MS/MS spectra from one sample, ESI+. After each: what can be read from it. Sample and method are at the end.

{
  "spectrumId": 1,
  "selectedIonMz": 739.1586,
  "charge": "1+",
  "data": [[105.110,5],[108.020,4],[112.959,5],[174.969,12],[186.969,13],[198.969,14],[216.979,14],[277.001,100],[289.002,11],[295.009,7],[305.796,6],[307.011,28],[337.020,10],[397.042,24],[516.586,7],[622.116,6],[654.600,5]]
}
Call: No confident formula. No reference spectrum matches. Observed at 0.4 min.

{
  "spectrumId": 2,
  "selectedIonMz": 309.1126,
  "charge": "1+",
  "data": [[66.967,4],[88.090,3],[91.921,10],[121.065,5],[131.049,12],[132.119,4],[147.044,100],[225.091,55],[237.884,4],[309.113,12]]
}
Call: Likely Bisdemethoxycurcumin, O=C(C=Cc1ccc(O)cc1)CC(=O)C=Cc1ccc(O)cc1 (C19H16O4, [M+H]+). Observed at 4.5 min.
Chance of each structure for C19H16O4 [M+H]+: Bisdemethoxycurcumin, O=C(C=Cc1ccc(O)cc1)CC(=O)C=Cc1ccc(O)cc1: 0.79; not listed: 0.21
Peak formulas, by exact mass: 121.065 = C8H9O+; 131.049 = C9H7O+; 147.044 = C9H7O2+ coumaroyl acylium; 225.091 = C15H13O2+ (C4H4O2 lost); 309.113 = C19H17O4+ (precursor)

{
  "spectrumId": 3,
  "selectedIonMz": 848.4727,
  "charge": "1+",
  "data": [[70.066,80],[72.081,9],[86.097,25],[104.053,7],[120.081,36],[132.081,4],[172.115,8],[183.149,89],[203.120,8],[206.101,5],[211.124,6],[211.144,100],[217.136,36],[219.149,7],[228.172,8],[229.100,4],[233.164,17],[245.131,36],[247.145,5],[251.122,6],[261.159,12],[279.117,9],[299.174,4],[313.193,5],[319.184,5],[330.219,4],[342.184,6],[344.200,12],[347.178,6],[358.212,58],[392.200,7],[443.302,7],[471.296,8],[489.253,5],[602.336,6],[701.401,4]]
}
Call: Fragments with one fitting formula: 120.081 C8H10N+, 86.097 C5H12N+, 72.081 C4H10N+, 70.066 C4H8N+. No confident formula. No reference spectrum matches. Observed at 5.7 min.

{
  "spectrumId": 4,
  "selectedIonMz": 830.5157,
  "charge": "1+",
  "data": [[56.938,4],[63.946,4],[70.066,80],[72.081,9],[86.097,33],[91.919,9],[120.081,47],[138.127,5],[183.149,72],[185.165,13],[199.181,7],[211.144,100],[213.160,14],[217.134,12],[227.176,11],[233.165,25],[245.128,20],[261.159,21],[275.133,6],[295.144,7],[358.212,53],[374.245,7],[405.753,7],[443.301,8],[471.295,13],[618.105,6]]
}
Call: Fragments with one fitting formula: 120.081 C8H10N+, 86.097 C5H12N+, 72.081 C4H10N+, 70.066 C4H8N+. No confident formula. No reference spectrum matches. Observed at 5.7 min.

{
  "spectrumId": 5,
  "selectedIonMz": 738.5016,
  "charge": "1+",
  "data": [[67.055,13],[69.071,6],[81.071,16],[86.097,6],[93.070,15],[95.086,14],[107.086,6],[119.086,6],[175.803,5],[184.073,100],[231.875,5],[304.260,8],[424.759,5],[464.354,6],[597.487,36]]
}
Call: Fragments with one fitting formula: 119.086 C9H11+, 107.086 C8H11+, 95.086 C7H11+, 93.070 C7H9+, 86.097 C5H12N+, 81.071 C6H9+, 69.071 C5H9+, 67.055 C5H7+. No confident formula. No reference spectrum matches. Observed at 5.8 min.

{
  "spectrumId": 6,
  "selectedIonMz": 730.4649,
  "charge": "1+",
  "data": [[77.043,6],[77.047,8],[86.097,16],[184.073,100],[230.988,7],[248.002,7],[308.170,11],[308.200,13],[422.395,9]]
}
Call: Probably PS 32:3, C38H68NO10P, as [M+H]+. Observed at 6.0 min.
Peak formulas, by exact mass: 86.097 = C5H12N+; 184.073 = C5H15NO4P+; 308.200 = C14H31NO4P+

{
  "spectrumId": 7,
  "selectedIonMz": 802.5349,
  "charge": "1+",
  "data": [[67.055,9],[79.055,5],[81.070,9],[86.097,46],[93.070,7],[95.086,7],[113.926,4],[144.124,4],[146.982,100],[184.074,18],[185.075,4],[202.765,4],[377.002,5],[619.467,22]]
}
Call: Probably PC 36:5, C44H78NO8P, as [M+Na]+. Observed at 6.2 min.
Peak formulas, by exact mass: 67.055 = C5H7+; 79.055 = C6H7+; 81.070 = C6H9+; 86.097 = C5H12N+; 93.070 = C7H9+; 95.086 = C7H11+; 146.982 = C2H5NaO4P+

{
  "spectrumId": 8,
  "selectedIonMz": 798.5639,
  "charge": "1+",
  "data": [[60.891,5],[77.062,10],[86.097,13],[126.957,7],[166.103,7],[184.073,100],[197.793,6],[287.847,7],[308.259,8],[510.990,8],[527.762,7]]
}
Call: Probably PC 36:4;O, C44H80NO9P, as [M+H]+. Observed at 6.4 min.
Peak formulas, by exact mass: 86.097 = C5H12N+; 184.073 = C5H15NO4P+; 308.259 = C19H34NO2+

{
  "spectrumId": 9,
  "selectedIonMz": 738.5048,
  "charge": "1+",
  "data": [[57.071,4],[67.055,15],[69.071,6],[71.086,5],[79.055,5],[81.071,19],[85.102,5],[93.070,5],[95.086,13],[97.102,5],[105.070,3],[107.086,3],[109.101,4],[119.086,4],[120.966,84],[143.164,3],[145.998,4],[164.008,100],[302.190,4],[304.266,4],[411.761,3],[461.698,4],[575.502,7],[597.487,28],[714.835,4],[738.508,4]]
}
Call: Ion C39H74NNaO8P+, likely [M+Na]+ of C39H74NO8P; structure open. Observed at 6.8 min.
Peak formulas, by exact mass: 67.055 = C5H7+; 69.071 = C5H9+; 71.086 = C5H11+; 79.055 = C6H7+; 81.071 = C6H9+; 85.102 = C6H13+; 93.070 = C7H9+; 95.086 = C7H11+; 97.102 = C7H13+; 109.101 = C8H13+; 145.998 = C2H6NNaO3P+; 164.008 = C2H8NNaO4P+; 304.266 = C20H34NO+; 575.502 = C35H68NaO4+; 738.508 = C39H74NNaO8P+ (precursor)

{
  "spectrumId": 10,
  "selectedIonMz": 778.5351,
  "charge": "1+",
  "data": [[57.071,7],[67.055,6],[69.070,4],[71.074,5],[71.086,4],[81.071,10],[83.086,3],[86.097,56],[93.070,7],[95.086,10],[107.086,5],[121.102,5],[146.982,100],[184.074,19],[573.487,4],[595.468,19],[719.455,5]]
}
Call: Ion C42H78NNaO8P+, likely [M+Na]+ of C42H78NO8P; structure open. This scan alone may not settle the call. Observed at 7.0 min.
Peak formulas, by exact mass: 57.071 = C4H9+; 67.055 = C5H7+; 71.086 = C5H11+; 81.071 = C6H9+; 86.097 = C5H12N+; 93.070 = C7H9+; 95.086 = C7H11+; 107.086 = C8H11+; 121.102 = C9H13+; 146.982 = C2H5NaO4P+

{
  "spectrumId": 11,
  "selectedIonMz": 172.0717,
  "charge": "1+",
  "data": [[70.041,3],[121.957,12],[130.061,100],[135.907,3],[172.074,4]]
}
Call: Ion C6H10N3O3+, likely [M+H]+ of C6H9N3O3; structure open. Observed at 7.2 min.
Peak formulas, by exact mass: 130.061 = C4H8N3O2+ (C2H2O lost); 172.074 = C6H10N3O3+ (precursor)

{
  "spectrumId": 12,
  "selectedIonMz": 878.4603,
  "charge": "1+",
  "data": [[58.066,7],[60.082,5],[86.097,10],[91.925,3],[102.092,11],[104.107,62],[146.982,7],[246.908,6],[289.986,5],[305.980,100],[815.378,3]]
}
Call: Fragments with one fitting formula: 104.107 C5H14NO+, 102.092 C5H12NO+, 86.097 C5H12N+, 58.066 C3H8N+. No confident formula. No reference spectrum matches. Observed at 7.2 min.

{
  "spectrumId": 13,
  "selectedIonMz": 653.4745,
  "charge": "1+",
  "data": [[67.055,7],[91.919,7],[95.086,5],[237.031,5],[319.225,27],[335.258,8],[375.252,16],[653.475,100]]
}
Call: Fragments with one fitting formula: 95.086 C7H11+, 67.055 C5H7+. No confident formula. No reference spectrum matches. Observed at 7.5 min.

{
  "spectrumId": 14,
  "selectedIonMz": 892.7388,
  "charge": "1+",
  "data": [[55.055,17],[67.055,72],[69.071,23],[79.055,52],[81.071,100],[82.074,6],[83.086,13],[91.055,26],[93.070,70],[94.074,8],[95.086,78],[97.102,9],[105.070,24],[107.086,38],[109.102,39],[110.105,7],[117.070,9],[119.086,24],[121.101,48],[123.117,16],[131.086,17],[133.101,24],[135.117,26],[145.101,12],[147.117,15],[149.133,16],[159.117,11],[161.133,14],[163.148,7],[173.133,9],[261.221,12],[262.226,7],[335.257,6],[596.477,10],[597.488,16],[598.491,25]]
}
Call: Best ion formula, uncertain: C57H98NO6+. Observed at 8.6 min.
Peak formulas, by exact mass: 55.055 = C4H7+; 67.055 = C5H7+; 69.071 = C5H9+; 79.055 = C6H7+; 81.071 = C6H9+; 83.086 = C6H11+; 91.055 = C7H7+; 93.070 = C7H9+; 95.086 = C7H11+; 97.102 = C7H13+; 105.070 = C8H9+; 107.086 = C8H11+; 109.102 = C8H13+; 117.070 = C9H9+; 119.086 = C9H11+; 121.101 = C9H13+; 123.117 = C9H15+; 131.086 = C10H11+; 133.101 = C10H13+; 135.117 = C10H15+; 145.101 = C11H13+; 147.117 = C11H15+; 149.133 = C11H17+; 159.117 = C12H15+; 161.133 = C12H17+; 163.148 = C12H19+; 173.133 = C13H17+; 261.221 = C18H29O+; 335.257 = C21H35O3+; 597.488 = C39H65O4+

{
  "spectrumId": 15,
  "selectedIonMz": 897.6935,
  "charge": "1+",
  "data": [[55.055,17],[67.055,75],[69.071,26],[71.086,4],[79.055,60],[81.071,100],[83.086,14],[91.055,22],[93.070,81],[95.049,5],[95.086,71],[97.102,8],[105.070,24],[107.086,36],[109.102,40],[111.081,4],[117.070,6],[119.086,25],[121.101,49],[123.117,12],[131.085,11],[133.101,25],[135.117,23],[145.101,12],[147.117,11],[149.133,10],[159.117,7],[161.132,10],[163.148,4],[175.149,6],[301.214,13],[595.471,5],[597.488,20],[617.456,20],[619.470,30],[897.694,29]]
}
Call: Ion C57H94NaO6+, likely [M+Na]+ of C57H94O6; structure open. Observed at 9.1 min.
Peak formulas, by exact mass: 55.055 = C4H7+; 67.055 = C5H7+; 69.071 = C5H9+; 71.086 = C5H11+; 79.055 = C6H7+; 81.071 = C6H9+; 83.086 = C6H11+; 91.055 = C7H7+; 93.070 = C7H9+; 95.049 = C6H7O+; 95.086 = C7H11+; 97.102 = C7H13+; 105.070 = C8H9+; 107.086 = C8H11+; 109.102 = C8H13+; 111.081 = C7H11O+; 117.070 = C9H9+; 119.086 = C9H11+; 121.101 = C9H13+; 123.117 = C9H15+; 131.085 = C10H11+; 133.101 = C10H13+; 135.117 = C10H15+; 145.101 = C11H13+; 147.117 = C11H15+; 149.133 = C11H17+; 159.117 = C12H15+; 161.132 = C12H17+; 163.148 = C12H19+; 175.149 = C13H19+; 301.214 = C18H30NaO2+; 595.471 = C37H64NaO4+; 619.470 = C39H64NaO4+; 897.694 = C57H94NaO6+ (precursor)

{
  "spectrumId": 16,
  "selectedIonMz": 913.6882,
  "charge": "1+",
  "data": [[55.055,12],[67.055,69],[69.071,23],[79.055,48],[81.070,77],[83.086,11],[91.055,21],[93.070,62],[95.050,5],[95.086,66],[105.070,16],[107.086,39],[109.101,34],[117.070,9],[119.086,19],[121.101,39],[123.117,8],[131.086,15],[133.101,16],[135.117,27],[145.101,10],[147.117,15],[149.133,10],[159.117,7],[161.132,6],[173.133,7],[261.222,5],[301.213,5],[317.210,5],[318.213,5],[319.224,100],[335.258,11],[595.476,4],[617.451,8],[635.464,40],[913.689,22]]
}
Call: Best ion formula, uncertain: C57H94NaO7+. Observed at 9.6 min.
Peak formulas, by exact mass: 55.055 = C4H7+; 67.055 = C5H7+; 69.071 = C5H9+; 79.055 = C6H7+; 81.070 = C6H9+; 83.086 = C6H11+; 91.055 = C7H7+; 93.070 = C7H9+; 95.050 = C6H7O+; 95.086 = C7H11+; 105.070 = C8H9+; 107.086 = C8H11+; 109.101 = C8H13+; 117.070 = C9H9+; 119.086 = C9H11+; 121.101 = C9H13+; 123.117 = C9H15+; 131.086 = C10H11+; 133.101 = C10H13+; 135.117 = C10H15+; 145.101 = C11H13+; 147.117 = C11H15+; 149.133 = C11H17+; 159.117 = C12H15+; 161.132 = C12H17+; 173.133 = C13H17+; 261.222 = C18H29O+; 317.210 = C18H30NaO3+; 319.224 = C18H32NaO3+; 595.476 = C39H63O4+; 635.464 = C39H64NaO5+; 913.689 = C57H94NaO7+ (precursor)

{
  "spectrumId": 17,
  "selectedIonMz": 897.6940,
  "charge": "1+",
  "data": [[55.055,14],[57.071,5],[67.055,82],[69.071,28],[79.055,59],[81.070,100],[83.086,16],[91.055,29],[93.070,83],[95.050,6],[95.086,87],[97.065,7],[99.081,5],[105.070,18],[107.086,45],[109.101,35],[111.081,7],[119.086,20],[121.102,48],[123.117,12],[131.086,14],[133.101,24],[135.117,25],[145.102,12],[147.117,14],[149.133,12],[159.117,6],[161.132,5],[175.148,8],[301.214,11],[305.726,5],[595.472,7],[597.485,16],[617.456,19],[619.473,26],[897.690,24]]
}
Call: Ion C57H94NaO6+, likely [M+Na]+ of C57H94O6; structure open. Observed at 9.8 min.
Peak formulas, by exact mass: 55.055 = C4H7+; 57.071 = C4H9+; 67.055 = C5H7+; 69.071 = C5H9+; 79.055 = C6H7+; 81.070 = C6H9+; 83.086 = C6H11+; 91.055 = C7H7+; 93.070 = C7H9+; 95.050 = C6H7O+; 95.086 = C7H11+; 97.065 = C6H9O+; 99.081 = C6H11O+; 105.070 = C8H9+; 107.086 = C8H11+; 109.101 = C8H13+; 111.081 = C7H11O+; 119.086 = C9H11+; 121.102 = C9H13+; 123.117 = C9H15+; 131.086 = C10H11+; 133.101 = C10H13+; 135.117 = C10H15+; 145.102 = C11H13+; 147.117 = C11H15+; 149.133 = C11H17+; 159.117 = C12H15+; 161.132 = C12H17+; 175.148 = C13H19+; 301.214 = C18H30NaO2+; 597.485 = C37H66NaO4+; 897.690 = C57H94NaO6+ (precursor)

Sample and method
Study organism: Homo sapiens
MS platform: Q Exactive
Sample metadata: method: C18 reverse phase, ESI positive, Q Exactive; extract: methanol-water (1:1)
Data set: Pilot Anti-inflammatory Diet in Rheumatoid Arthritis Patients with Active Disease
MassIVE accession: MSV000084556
